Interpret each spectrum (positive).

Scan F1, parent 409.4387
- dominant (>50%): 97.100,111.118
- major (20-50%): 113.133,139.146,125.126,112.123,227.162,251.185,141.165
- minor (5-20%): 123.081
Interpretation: Ion formula probably C28H57O+. Some main peaks are unassigned, so the spectrum may be mixed. tR 8.9 min.

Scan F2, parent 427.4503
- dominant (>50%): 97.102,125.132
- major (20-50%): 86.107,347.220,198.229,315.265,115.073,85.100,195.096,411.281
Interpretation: Ion formula probably C28H59O2+. Some main peaks are unassigned, so the spectrum may be mixed. tR 8.9 min.

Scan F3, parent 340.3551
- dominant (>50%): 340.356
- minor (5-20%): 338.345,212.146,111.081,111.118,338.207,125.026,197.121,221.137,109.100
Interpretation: Ion formula probably C22H46NO+. A better scan would help confirm this. tR 8.9 min.

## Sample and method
Source: Homo sapiens
Acquired on: maXis
Study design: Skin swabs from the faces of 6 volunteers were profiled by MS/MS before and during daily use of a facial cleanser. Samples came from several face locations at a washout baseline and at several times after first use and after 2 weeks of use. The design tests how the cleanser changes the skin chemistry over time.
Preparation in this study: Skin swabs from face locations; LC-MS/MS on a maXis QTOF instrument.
Time: day 1, 8 hours after first use
Material: facial skin swab
Treatment: Colgate facial cleanser
Data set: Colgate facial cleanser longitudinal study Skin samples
